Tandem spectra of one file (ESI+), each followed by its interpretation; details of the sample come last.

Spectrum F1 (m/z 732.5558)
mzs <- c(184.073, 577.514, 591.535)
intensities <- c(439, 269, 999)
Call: Tentative composition C40H79NO8P+. Class: Glycerophospholipids. Confidence 0.84. RT 6.9 min.
Peak formulas, by exact mass: 591.535 C38H71O4+; 184.073 C5H15NO4P+

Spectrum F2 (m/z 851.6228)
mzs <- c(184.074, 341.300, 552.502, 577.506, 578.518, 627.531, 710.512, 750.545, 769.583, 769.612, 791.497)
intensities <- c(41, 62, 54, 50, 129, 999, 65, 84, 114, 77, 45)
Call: Tentative composition C48H88N2O8P+. This ion alone may not settle the call. RT 7.0 min.

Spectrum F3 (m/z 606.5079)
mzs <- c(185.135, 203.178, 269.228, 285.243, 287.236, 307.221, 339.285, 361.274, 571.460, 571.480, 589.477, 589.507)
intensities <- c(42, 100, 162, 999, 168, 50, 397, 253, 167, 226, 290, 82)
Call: Tentative composition C37H68NO5+. RT 7.0 min.
Peak formulas, by exact mass: 361.274 C23H37O3+; 287.236 C20H31O+; 285.243 C17H33O3+

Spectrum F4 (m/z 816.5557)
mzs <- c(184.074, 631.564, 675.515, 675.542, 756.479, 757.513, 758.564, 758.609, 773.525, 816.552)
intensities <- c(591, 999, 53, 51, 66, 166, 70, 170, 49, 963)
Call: Tentative composition C45H80NNaO8P+. This ion alone may not settle the call. Confidence 0.60. RT 7.0 min.
Peak formulas, by exact mass: 816.552 precursor; 675.542 C40H77NaO4P+

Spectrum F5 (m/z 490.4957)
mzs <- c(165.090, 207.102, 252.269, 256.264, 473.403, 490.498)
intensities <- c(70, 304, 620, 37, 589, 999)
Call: Tentative composition C33H64NO+. This ion alone may not settle the call. RT 7.1 min.

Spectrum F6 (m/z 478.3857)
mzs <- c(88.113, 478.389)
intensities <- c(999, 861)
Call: Tentative composition C29H52NO4+. This scan alone may not settle the call. RT 7.3 min.

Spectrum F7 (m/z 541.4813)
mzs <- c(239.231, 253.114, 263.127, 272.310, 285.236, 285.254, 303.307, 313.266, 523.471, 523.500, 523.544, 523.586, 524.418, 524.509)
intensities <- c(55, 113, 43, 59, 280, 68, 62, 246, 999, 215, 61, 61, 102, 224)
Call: Tentative composition C33H65O5+. RT 7.4 min.

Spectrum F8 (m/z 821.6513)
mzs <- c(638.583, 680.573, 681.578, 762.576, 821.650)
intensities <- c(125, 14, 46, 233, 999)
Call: Probably SM 41:2;O2, C46H91N2O6P, as [M+Na]+. Confidence 0.86. RT 7.4 min.
Peak formulas, by exact mass: 821.650 precursor; 762.576 C43H82NNaO6P+

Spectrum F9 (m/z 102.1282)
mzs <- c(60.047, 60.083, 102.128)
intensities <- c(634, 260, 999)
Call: Tentative composition C6H16N+. RT 7.4 min.

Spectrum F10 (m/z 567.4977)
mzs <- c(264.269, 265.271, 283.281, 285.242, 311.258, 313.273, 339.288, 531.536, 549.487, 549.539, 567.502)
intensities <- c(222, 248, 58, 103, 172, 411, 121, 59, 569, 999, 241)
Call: Ion formula C35H67O5+; adduct and structure open. RT 7.4 min.

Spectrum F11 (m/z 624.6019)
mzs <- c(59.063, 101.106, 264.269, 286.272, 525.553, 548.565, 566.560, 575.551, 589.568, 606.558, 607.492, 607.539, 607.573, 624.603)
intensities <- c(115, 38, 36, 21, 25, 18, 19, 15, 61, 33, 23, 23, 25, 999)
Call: Neutral losses: NH3 to 607.573. RT 7.5 min.

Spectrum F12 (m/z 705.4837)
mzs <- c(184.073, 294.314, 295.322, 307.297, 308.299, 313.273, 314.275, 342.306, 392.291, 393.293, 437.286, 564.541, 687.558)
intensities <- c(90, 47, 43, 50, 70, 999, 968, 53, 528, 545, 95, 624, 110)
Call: Tentative composition C43H70KO5+. RT 7.5 min.
Peak formulas, by exact mass: 393.293 C26H42K+; 392.291 C24H40O4+•; 313.273 C19H37O3+

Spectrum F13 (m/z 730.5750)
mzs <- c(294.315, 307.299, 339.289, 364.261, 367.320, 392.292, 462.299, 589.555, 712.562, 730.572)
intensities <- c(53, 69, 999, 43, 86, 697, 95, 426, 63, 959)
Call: Tentatively the lipid PE O-36:2 (C41H80NO7P, [M+H]+). Confidence 0.55. RT 7.6 min.
Peak formulas, by exact mass: 730.572 precursor; 712.562 C41H79NO6P+; 589.555 C39H73O3+; 462.299 C23H45NO6P+; 367.320 C23H43O3+; 339.289 C21H39O3+; 307.299 C21H39O+; 294.315 C20H40N+

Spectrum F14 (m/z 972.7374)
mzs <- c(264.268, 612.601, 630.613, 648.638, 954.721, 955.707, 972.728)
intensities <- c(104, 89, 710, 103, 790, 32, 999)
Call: Tentatively the lipid Hex2Cer 42:2;O2 (C54H101NO13, [M+H]+). Confidence 0.57. RT 7.6 min.
Peak formulas, by exact mass: 972.728 precursor; 955.707 C54H99O13+; 954.721 C54H100NO12+; 264.268 C18H34N+

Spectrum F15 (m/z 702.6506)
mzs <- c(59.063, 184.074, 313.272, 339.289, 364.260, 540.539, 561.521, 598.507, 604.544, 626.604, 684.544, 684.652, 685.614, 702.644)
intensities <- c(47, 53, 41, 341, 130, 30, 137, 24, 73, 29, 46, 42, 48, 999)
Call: Candidate ion formulas, none certain: C44H84N3O3+, score 0.44. RT 7.8 min.

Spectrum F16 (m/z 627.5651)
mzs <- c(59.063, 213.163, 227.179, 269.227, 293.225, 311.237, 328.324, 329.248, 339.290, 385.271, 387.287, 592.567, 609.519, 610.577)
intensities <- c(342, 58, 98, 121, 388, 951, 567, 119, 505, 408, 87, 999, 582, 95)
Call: Ion formula C40H76NaO3+; adduct and structure open. This ion alone may not settle the call. RT 7.9 min.

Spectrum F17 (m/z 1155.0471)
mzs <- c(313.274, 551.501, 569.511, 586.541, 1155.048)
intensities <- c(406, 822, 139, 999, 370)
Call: Ion formula C70H140NO10+; adduct and structure open. This ion alone may not settle the call. Some main peaks are unassigned, so the spectrum may be mixed. RT 7.9 min.

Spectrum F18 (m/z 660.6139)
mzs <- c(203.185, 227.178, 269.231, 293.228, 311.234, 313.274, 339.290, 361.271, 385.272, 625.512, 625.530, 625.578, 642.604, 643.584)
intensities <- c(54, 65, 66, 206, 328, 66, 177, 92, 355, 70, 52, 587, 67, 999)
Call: Neutral losses: NH3 to 643.584, H2O + NH3 to 625.578. RT 7.9 min.

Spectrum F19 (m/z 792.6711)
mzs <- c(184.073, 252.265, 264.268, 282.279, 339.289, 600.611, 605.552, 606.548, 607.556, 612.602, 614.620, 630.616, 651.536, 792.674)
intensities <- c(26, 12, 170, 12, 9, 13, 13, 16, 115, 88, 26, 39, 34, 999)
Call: Tentatively the lipid HexCer 42:2;O2 (C48H91NO8, [M+H-H2O]+). Confidence 0.57. RT 7.9 min.
Peak formulas, by exact mass: 792.674 precursor; 630.616 C42H80NO2+; 614.620 C42H80NO+; 606.548 C38H72NO4+; 605.552 C39H73O4+; 600.611 C41H78NO+; 339.289 C21H39O3+; 282.279 C18H36NO+; 264.268 C18H34N+; 184.073 C9H12O4+•

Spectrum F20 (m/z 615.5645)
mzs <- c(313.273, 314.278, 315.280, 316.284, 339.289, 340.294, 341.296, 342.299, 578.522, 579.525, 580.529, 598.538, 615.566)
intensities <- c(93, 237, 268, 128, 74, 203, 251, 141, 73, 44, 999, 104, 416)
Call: Neutral losses: NH3 to 598.538, H2O + NH3 to 580.529. Candidate ion formulas, none certain: C36H75N2O5+, score 0.61. If right, neutral C36H71NO5, [M+NH4]+. Assuming C36H75N2O5+: assigned ions: 598.538 C36H72NO5+, 580.529 C36H70NO4+, 342.299 C20H40NO3+, 315.280 C21H35N2+, 313.273 C19H37O3+. RT 8.0 min.

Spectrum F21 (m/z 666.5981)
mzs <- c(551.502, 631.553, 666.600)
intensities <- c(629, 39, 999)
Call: Tentative composition C41H80NO5+. RT 8.0 min.
Peak formulas, by exact mass: 666.600 precursor; 551.502 C35H67O4+

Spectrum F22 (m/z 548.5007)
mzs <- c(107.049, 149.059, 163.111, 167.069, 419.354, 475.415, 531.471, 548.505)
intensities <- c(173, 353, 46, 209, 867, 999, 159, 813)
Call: Likely Irganox 1076, CCCCCCCCCCCCCCCCCCOC(=O)CCc1cc(C(C)(C)C)c(O)c(C(C)(C)C)c1 or a close isomer (C35H62O3, [M+NH4]+). Class: Fatty Acyls. Confidence 0.77. RT 8.2 min.
Candidates for C35H62O3 [M+NH4]+, with the chance of each: Irganox 1076, CCCCCCCCCCCCCCCCCCOC(=O)CCc1cc(C(C)(C)C)c(O)c(C(C)(C)C)c1 (77%); octadecyl 3-(2,3-ditert-butyl-4-hydroxyphenyl)propanoate, CCCCCCCCCCCCCCCCCCOC(=O)CCc1ccc(O)c(C(C)(C)C)c1C(C)(C)C (3%); something else (20%)
Peak formulas, by exact mass: 548.505 precursor; 475.415 C31H55O3+; 419.354 C27H47O3+; 167.069 C9H11O3+; 163.111 C11H15O+; 149.059 C9H9O2+; 107.049 C7H7O+

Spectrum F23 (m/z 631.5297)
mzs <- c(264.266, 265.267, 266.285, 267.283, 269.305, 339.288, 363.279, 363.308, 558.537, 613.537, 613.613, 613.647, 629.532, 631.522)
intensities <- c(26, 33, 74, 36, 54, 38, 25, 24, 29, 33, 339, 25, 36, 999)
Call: Ion formula C38H72NaO5+; adduct and structure open. This ion alone may not settle the call. RT 8.3 min.

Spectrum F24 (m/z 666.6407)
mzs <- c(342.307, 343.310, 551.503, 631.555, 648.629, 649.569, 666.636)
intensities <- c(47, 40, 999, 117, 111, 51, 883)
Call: Tentatively the lipid Cer 42:1;O3 (C42H83NO4, [M+H]+). Confidence 0.54. RT 8.3 min.
Peak formulas, by exact mass: 666.636 precursor; 648.629 C42H82NO3+; 551.503 C35H67O4+

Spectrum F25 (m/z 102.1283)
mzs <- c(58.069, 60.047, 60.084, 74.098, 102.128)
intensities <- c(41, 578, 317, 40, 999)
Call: Tentative composition C6H16N+. RT 8.3 min.

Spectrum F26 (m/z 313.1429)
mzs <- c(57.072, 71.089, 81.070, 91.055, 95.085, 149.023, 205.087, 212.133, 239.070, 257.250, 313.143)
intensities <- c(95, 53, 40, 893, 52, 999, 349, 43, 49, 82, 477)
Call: Likely Benzyl butyl phthalate, CCCCOC(=O)c1ccccc1C(=O)OCc1ccccc1 or a close isomer (C19H20O4, [M+H]+). Class: Benzene and substituted derivatives. Confidence 0.79. RT 8.3 min.
Candidates for C19H20O4 [M+H]+, with the chance of each: Benzyl butyl phthalate, CCCCOC(=O)c1ccccc1C(=O)OCc1ccccc1 (44%); something else (56%)
Peak formulas, by exact mass: 313.143 precursor; 239.070 C15H11O3+; 205.087 C12H13O3+; 149.023 C8H5O3+; 95.085 C7H11+; 91.055 C7H7+; 81.070 C6H9+

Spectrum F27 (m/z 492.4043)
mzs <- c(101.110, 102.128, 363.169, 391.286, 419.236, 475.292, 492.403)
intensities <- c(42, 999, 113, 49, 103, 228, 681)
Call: Tentative composition C30H54NO4+. This scan alone may not settle the call. Confidence 0.80. RT 8.3 min.
Peak formulas, by exact mass: 492.403 precursor; 391.286 C24H39O4+

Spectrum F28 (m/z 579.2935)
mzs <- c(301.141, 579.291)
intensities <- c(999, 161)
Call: Tentative composition C32H44NaO8+. This scan alone may not settle the call. Confidence 0.80. RT 8.3 min.

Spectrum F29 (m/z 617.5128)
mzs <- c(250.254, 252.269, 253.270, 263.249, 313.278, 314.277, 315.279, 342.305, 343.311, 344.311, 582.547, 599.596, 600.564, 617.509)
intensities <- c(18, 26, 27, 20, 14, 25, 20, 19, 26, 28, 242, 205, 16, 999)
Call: Tentative composition C37H70NaO5+. This ion alone may not settle the call. RT 8.3 min.

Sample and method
Source: Mus musculus
Study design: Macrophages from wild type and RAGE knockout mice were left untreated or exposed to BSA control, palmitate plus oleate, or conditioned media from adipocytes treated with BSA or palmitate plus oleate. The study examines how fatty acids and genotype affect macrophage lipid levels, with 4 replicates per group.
Treatment: palmitate + oleate
Method: QTOF positive mode
Material: macrophages
Genotype: wild type
Data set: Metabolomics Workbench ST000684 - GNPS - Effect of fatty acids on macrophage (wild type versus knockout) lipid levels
